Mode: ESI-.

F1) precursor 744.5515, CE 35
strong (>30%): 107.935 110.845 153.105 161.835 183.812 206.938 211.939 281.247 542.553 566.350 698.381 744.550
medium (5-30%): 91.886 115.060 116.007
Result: Tentative composition C41H79NO8P-. A better scan would help confirm this. Some main peaks are unassigned, so the spectrum may be mixed. The spectrum may be mixed. Retention 8.5 min.

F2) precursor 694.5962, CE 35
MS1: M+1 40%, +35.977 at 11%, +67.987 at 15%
strong (>30%): 648.591 [C41H78NO4- (loss of CH2O2)]
medium (5-30%): 95.123 115.092 133.979 310.367 618.580 [C40H76NO3- (loss of C2H4O3)] 630.524 633.669 648.529
Result: Tentative composition C42H80NO6-. Retention 8.5 min.

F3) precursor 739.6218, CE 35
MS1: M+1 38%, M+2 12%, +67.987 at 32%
strong (>30%): 739.621 [C48H83O5- (precursor)]
medium (5-30%): 401.304 [C26H41O3-] 667.601 [C45H79O3- (loss of C3H4O2)]
weak (<5%): 92.911 93.900 132.930 178.085 236.104 293.174 [C17H25O4-] 721.609 [C48H81O4- (loss of H2O)]
Result: Tentative composition C48H83O5-. Retention 8.5 min.

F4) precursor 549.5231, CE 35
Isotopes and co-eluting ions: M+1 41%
strong (>30%): 283.263 [C18H35O2-] 549.523 [C36H69O3- (precursor)]
medium (5-30%): 111.990 115.885 253.215 [C16H29O2-] 281.247 [C18H33O2-] 402.460 426.018 464.392
Result: C36H69O3-; most likely C36H70O3 as [M-H]-. No structure assigned. A better scan would help confirm this. Retention 8.5 min.
Ranked candidates for C36H70O3 [M-H]-: 0.07 18-hydroxyoctadecyl (Z)-octadec-9-enoate, CCCCCCCCC=CCCCCCCCC(=O)OCCCCCCCCCCCCCCCCCCO | 0.07 [(Z,12R)-12-hydroxyoctadec-9-enyl] octadecanoate, CCCCCCCCCCCCCCCCCC(=O)OCCCCCCCCC=CCC(O)CCCCCC | 0.05 hexadecanoyl icosanoate, CCCCCCCCCCCCCCCCCCCC(=O)OC(=O)CCCCCCCCCCCCCCC | 0.03 octadecanoyl octadecanoate, CCCCCCCCCCCCCCCCCC(=O)OC(=O)CCCCCCCCCCCCCCCCC | 0.78 none of these

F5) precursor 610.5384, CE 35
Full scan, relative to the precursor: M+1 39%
strong (>30%): 564.534 [C36H70NO3- (loss of CH2O2)]
medium (5-30%): 103.014 177.815 183.883 188.108 [C12H14NO-] 305.313 308.294 [C20H38NO-] 565.001
weak (<5%): 79.039 [C2H7O3-]
Result: Tentative composition C37H72NO5-. Retention 8.5 min.

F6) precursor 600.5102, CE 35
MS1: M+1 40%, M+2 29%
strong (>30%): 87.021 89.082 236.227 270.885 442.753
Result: Tentative composition C36H71ClNO3-. This ion alone may not settle the call. Some main peaks are unassigned, so the spectrum may be mixed. Retention 8.5 min.

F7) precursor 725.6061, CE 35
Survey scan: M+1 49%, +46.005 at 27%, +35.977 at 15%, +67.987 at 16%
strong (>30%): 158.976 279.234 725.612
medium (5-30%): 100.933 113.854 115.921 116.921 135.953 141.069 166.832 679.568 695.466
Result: Tentative composition C47H81O5-. A better scan would help confirm this. Retention 8.5 min.

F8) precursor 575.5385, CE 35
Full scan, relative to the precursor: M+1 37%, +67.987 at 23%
strong (>30%): 281.247 [C18H33O2-] 575.539 [C38H71O3- (precursor)]
medium (5-30%): 106.033 225.185 [C14H25O2-] 248.226 267.966 337.239
Result: Tentative composition C38H71O3-. A better scan would help confirm this. Retention 8.5 min.
Ranked candidates for C38H72O3 [M-H]-: 0.11 [(E)-20-hydroxyicos-8-enyl] (E)-octadec-9-enoate, CCCCCCCCC=CCCCCCCCC(=O)OCCCCCCCC=CCCCCCCCCCCCO | 0.07 2-[(Z)-octadec-9-enoxy]ethyl (Z)-octadec-9-enoate, CCCCCCCCC=CCCCCCCCCOCCOC(=O)CCCCCCCC=CCCCCCCCC | 0.04 CCCCCCC(O)CC=CCCCCCCCC(=O)OCC=C(C)CCCC(C)CCCC(C)CCCC(C)C | 0.04 [(Z)-octadec-9-enoyl] icosanoate, CCCCCCCCC=CCCCCCCCC(=O)OC(=O)CCCCCCCCCCCCCCCCCCC | 0.74 none of these

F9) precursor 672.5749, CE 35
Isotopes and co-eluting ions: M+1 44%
strong (>30%): 626.571 [C38H76NO5- (loss of CH2O2)]
medium (5-30%): 89.062 147.899 174.083 219.970 231.018 238.284 256.905 258.861 327.289 [C20H39O3-] 397.339 652.167
Result: Tentative composition C39H78NO7-. Retention 8.5 min.

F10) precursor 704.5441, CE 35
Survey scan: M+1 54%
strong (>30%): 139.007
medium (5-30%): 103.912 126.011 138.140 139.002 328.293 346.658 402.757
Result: Tentative composition C40H75NNaO7-. This ion alone may not settle the call. Some main peaks are unassigned, so the spectrum may be mixed. Retention 8.6 min.

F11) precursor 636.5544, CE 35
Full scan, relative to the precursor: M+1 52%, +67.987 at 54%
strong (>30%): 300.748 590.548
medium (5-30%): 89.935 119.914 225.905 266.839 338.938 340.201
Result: Tentative composition C39H74NO5-. Some main peaks are unassigned, so the spectrum may be mixed. Retention 8.6 min.

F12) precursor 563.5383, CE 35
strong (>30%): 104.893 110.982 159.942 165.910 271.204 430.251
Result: Likely inorganic or metal-containing ion. Retention 8.6 min.

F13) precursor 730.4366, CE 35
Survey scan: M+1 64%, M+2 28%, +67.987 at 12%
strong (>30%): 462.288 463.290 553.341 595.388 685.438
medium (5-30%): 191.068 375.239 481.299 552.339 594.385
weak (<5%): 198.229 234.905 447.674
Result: Ranked ion formulas (unconfirmed): C37H64NO13-, score 0.48. Retention 8.6 min.

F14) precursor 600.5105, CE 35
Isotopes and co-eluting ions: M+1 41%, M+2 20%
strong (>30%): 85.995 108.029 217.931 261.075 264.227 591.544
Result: Tentative composition C36H71ClNO3-. This ion alone may not settle the call. Some main peaks are unassigned, so the spectrum may be mixed. Retention 8.6 min.

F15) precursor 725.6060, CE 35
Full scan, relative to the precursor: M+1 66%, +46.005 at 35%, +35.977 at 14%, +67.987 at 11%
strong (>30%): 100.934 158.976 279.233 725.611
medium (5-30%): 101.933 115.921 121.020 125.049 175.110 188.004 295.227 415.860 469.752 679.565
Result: Tentative composition C47H81O5-. A better scan would help confirm this. Retention 8.6 min.

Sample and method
Organism or sample type: Homo sapiens
Acquired on: Obitrap ID-X Tribrid
Time: 219 days post-mortem
Material: tibial bone
Clinical group: deceased body donor
Method: HILIC, negative ESI, metabolomics
Decomposition stage: Skeletonised
Study: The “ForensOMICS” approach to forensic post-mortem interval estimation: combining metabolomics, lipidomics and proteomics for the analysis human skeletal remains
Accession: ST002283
